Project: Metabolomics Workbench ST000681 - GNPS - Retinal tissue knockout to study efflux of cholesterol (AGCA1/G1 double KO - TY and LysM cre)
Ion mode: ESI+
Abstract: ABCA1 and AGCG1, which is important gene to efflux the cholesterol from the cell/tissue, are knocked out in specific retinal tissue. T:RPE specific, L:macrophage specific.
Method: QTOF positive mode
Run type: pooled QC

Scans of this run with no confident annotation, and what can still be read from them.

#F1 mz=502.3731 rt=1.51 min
Masse 89.0593 Int. 3, Masse 121.0642 Int. 5 "C8H9O+", Masse 133.0849 Int. 10, Masse 157.1010 Int. 4 "C12H13+", Masse 159.1160 Int. 9 "C12H15+", Masse 165.0900 Int. 7 "C10H13O2+", Masse 173.0549 Int. 4, Masse 177.1100 Int. 5, Masse 189.1271 Int. 5 "C13H17O+", Masse 247.2039 Int. 4 "C17H27O+",
Masse 291.2313 Int. 9, Masse 314.3426 Int. 7 "C20H44NO+", Masse 359.2062 Int. 20 "C18H31O7+", Masse 375.1585 Int. 8, Masse 375.2521 Int. 4, Masse 485.2875 Int. 4, Masse 485.3455 Int. 54 "C27H49O7+ (loss of NH3)", Masse 502.3729 Int. 100 "precursor"
Interpretation: C27H52NO7+; most likely C27H48O7 as [M+NH4]+. No structure assigned. Likely class: Benzene and substituted derivatives. (p = 0.86).
Structure candidates for C27H48O7 [M+NH4]+, most likely first: 0.13 CCCCCCC(C)(C)c1ccc(OCCOCCOCCOCCOCCOCCO)cc1 | 0.12 CCCCCCCCCc1ccc(OCCOCCOCCOCCOCCOCCO)cc1 | 0.75 other

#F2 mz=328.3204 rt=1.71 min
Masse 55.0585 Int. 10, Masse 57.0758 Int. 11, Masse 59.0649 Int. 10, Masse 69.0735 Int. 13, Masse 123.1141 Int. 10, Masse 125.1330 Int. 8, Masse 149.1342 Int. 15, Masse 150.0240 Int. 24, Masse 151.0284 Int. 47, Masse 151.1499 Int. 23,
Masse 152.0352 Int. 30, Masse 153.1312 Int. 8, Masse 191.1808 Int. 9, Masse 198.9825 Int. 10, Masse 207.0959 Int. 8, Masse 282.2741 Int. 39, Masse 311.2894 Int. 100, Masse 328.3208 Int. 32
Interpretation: Best ion formula, uncertain: C20H42NO2+. Some main peaks are unassigned, so the spectrum may be mixed.

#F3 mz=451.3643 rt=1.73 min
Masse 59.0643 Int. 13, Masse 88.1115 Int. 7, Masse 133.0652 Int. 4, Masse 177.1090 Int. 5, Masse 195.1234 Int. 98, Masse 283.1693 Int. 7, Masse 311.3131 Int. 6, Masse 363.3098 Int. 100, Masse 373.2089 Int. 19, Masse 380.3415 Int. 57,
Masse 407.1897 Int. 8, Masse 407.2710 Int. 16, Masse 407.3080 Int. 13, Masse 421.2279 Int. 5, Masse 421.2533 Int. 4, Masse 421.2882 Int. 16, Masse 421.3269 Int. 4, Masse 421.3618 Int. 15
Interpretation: Ranked ion formulas (unconfirmed): C25H47N4O3+ 0.08. Small ions: 88.1115 C5H14N+.

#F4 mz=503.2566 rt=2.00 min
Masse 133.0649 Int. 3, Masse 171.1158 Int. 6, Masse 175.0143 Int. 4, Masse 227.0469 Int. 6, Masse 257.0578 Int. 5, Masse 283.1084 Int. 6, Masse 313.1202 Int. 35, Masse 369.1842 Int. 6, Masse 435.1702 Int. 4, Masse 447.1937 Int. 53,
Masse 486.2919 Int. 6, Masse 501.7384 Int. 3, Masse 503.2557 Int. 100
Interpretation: Ranked ion formulas (unconfirmed): C27H39N2O5S+ 0.14; C28H40O6P+ 0.14. Losses from the precursor: C4H8 to 447.1937.

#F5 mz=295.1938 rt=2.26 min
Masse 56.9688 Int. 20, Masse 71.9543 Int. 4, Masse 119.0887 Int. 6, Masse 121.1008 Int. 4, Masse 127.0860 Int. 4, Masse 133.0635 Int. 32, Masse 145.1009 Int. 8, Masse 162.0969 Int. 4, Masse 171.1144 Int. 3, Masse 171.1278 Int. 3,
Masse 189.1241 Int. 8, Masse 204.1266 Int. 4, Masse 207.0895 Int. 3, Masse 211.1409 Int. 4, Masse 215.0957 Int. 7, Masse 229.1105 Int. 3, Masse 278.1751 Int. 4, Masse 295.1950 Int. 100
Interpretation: Best ion formula, uncertain: C14H31O4S+.

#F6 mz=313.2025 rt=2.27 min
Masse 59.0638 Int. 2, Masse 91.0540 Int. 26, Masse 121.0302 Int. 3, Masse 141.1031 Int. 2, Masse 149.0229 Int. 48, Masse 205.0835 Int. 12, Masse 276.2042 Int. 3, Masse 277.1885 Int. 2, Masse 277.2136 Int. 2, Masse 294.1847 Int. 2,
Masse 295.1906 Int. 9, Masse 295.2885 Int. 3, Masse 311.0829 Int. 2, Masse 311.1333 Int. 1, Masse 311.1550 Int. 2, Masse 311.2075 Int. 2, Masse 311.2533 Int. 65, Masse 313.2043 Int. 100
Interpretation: Losses from the precursor: H2O to 295.1906. Small ions: 91.0540 C7H7+.

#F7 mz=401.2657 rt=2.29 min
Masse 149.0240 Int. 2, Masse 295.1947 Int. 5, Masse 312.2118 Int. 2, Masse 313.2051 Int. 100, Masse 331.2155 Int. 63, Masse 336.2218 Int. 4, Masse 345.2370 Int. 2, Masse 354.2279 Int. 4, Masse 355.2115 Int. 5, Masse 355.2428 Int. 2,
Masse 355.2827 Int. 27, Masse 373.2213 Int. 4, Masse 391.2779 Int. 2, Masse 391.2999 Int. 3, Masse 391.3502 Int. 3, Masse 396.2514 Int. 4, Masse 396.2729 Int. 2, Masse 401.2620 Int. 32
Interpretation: Best ion formula, uncertain: C23H38NaO4+. Another ion of the same compound would help confirm this. Some main peaks are unassigned, so the spectrum may be mixed.

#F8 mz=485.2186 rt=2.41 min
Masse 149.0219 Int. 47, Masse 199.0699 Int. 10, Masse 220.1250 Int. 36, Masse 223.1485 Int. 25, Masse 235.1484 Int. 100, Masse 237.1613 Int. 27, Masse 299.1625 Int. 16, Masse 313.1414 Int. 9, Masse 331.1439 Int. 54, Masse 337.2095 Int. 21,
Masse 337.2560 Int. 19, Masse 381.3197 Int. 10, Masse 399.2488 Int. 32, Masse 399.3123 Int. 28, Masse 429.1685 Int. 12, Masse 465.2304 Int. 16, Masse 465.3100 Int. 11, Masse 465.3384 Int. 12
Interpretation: Not annotated.

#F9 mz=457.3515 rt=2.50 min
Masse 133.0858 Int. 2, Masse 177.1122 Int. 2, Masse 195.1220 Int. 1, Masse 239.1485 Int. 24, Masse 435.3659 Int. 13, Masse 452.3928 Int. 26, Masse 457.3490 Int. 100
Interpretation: C24H50NaO6+; most likely C24H50O6 as [M+Na]+. No structure assigned.

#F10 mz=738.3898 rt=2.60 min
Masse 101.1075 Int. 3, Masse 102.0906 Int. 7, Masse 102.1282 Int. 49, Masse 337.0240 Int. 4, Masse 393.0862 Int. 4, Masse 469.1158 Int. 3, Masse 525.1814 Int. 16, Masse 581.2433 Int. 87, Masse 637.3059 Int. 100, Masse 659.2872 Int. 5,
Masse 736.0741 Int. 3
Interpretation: Ranked ion formulas (unconfirmed): C34H60NO16+ 0.18. Small ions: 102.1282 C6H16N+.

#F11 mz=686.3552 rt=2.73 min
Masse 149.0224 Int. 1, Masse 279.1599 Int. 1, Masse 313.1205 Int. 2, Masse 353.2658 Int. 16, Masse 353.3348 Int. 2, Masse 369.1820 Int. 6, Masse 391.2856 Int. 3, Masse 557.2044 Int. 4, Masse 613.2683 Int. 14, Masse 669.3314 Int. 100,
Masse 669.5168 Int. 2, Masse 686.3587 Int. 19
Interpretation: Ranked ion formulas (unconfirmed): C43H48N3O5+ 0.12; C39H52F3NO4P+ 0.09. Losses from the precursor: NH3 to 669.3314.

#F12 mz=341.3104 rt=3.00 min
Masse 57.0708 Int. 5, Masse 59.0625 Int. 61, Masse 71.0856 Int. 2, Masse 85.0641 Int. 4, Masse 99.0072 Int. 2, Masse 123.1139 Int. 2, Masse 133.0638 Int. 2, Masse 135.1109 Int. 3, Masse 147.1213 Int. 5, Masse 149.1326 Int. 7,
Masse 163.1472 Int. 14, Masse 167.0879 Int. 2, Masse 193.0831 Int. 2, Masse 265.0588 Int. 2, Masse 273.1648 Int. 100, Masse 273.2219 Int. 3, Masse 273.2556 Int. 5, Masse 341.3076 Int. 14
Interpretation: Not annotated.

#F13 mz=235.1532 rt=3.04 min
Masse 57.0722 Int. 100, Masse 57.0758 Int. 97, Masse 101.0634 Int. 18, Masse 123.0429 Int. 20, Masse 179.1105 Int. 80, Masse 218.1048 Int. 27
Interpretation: Best ion formula, uncertain: C11H23O5+. This spectrum alone may not be enough to confirm it.

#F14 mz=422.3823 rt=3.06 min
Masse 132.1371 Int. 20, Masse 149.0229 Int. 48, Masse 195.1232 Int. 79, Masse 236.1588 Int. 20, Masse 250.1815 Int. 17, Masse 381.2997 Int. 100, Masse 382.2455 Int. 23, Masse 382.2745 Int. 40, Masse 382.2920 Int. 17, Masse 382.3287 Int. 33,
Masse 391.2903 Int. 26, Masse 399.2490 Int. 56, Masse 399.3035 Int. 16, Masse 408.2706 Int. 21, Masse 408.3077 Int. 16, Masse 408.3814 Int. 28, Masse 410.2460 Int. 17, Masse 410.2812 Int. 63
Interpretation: Small ions: 132.1371 C7H18NO+.

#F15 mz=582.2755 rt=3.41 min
Masse 215.1414 Int. 4 "C15H19O+", Masse 223.0510 Int. 8 "C11H12O3P+", Masse 241.0649 Int. 2, Masse 279.1129 Int. 8, Masse 335.1790 Int. 3, Masse 385.3356 Int. 6, Masse 403.3556 Int. 1, Masse 425.3251 Int. 57, Masse 429.2372 Int. 16, Masse 429.3271 Int. 2,
Masse 429.3490 Int. 1, Masse 453.1201 Int. 7 "C21H27O7P2+", Masse 464.2665 Int. 1, Masse 464.3115 Int. 1, Masse 464.3723 Int. 13, Masse 509.1831 Int. 27 "C25H35O7P2+ (loss of C4H11N)", Masse 565.2467 Int. 100 "C29H43O7P2+ (loss of NH3)", Masse 582.2754 Int. 14 "precursor"
Interpretation: Best ion formula, uncertain: C29H46NO7P2+. (p = 0.59)

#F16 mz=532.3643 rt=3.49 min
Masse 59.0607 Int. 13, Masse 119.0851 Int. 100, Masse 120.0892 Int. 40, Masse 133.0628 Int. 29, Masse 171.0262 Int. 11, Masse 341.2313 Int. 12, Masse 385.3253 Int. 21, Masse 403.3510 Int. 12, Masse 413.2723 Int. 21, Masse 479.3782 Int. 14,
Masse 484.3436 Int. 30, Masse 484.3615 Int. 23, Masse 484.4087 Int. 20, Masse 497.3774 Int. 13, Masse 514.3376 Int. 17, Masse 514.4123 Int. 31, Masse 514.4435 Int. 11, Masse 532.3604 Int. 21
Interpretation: Losses from the precursor: CH4S to 484.3615. Small ions: 119.0851 C9H11+, 59.0607 C2H7N2+.

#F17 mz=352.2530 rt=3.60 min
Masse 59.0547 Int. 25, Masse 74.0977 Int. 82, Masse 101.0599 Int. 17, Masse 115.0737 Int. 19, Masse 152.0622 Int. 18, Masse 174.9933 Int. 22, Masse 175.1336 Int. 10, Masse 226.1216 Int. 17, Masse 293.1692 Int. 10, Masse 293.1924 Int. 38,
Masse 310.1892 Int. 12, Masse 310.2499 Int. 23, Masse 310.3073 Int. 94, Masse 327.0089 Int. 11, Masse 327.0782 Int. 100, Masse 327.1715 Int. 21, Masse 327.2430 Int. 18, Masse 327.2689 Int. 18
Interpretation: Small ions: 101.0599 C5H9O2+.

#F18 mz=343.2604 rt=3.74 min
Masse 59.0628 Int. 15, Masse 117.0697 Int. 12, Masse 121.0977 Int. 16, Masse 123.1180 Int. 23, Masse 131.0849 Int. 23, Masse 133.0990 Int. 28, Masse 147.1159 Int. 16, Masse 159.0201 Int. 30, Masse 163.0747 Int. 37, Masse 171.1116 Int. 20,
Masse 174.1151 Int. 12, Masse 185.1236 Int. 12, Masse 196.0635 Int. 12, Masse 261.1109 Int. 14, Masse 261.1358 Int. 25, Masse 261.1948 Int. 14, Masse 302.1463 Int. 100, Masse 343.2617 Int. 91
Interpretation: Best ion formula, uncertain: C23H35O2+. Another ion of the same compound would help confirm this.

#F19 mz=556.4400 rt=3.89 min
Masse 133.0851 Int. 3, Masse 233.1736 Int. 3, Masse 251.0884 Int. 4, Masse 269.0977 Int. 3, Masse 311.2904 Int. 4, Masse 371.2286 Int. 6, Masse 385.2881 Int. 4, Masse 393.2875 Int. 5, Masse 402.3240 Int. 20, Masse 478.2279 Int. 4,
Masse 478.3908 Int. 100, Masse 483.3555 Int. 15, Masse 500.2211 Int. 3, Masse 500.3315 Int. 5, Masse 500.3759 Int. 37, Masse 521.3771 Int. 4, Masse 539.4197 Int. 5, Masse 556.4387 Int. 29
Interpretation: Losses from the precursor: C4H8 to 500.3759, C6H6 to 478.3908.

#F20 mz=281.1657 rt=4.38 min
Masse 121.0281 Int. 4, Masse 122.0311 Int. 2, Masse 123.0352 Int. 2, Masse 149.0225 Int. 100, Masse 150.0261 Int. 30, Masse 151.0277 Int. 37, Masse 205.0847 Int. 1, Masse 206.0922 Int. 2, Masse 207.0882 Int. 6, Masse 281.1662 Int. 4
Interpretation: Best ion formula, uncertain: C16H23O4+. The selected precursor is its M+2 isotope peak. (p = 0.57)

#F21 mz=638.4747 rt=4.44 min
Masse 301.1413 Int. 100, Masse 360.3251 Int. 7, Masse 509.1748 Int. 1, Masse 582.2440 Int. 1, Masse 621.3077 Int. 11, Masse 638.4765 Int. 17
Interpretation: Ranked ion formulas (unconfirmed): C33H69NO8P+ 0.11.

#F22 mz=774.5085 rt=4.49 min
Masse 184.0733 Int. 13 "C5H15NO4P+", Masse 301.1374 Int. 3, Masse 303.3038 Int. 1, Masse 321.3152 Int. 2, Masse 338.3429 Int. 21 "C22H44NO+", Masse 360.3218 Int. 3, Masse 396.2521 Int. 2, Masse 396.3824 Int. 2, Masse 396.4017 Int. 2, Masse 413.2674 Int. 100,
Masse 436.3207 Int. 1, Masse 750.3887 Int. 1, Masse 750.4410 Int. 2, Masse 750.4915 Int. 1, Masse 750.5944 Int. 15, Masse 750.6443 Int. 2, Masse 756.5599 Int. 1, Masse 774.5078 Int. 45 "precursor"
Interpretation: Likely the lipid PC 36:8 (C44H72NO8P, [M+H]+). (p = 0.73)

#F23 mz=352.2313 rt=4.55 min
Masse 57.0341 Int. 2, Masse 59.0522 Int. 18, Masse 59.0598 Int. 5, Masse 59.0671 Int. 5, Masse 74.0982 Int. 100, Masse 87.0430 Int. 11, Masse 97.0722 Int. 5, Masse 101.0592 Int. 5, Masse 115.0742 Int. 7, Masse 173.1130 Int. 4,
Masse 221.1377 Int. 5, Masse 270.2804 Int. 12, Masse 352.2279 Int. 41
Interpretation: Small ions: 87.0430 C4H7O2+, 59.0598 C2H7N2+.

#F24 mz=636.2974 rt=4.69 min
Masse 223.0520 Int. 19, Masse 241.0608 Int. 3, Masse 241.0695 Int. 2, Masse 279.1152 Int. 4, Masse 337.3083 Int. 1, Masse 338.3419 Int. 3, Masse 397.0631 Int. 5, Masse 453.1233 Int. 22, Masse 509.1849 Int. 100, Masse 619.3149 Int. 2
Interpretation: Ranked ion formulas (unconfirmed): C30H47NNaO12+ 0.15.

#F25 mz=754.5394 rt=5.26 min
Masse 184.0730 Int. 10 "C5H15NO4P+", Masse 301.1421 Int. 11, Masse 313.2752 Int. 8 "C19H37O3+", Masse 413.2660 Int. 37, Masse 580.4693 Int. 1, Masse 580.5268 Int. 1, Masse 599.3646 Int. 1, Masse 599.5034 Int. 100 "C39H67O4+", Masse 691.3641 Int. 1, Masse 691.4162 Int. 9,
Masse 691.5178 Int. 2, Masse 754.5386 Int. 33 "precursor"
Interpretation: Best ion formula, uncertain: C42H77NO8P+. Likely class: Glycerophospholipids. (p = 0.82).
Structure candidates for C42H76NO8P [M+H]+, most likely first: 0.18 CCCCCC=CCC=CCCCCCCCC(=O)OCC(COP(=O)(O)OCCNC)OC(=O)CCCCCCCC=CCC=CCCCCC | 0.03 CCCCCC=CCC=CCC=CCCCCC(=O)OC(COC(=O)CCCCCCCC=CCCCCCCCC)COP(=O)(O)OCCNC | 0.03 CCCCCC=CCC=CCC=CCCCCC(=O)OC(COC(=O)CCCCCCCCCC=CCCCCCC)COP(=O)(O)OCCNC | 0.03 CCC=CCC=CCC=CCC=CCCCCCCC(=O)OC(COC(=O)CCCCCCCCCCCCCCC)COP(=O)(O)OCCNC | 0.73 other
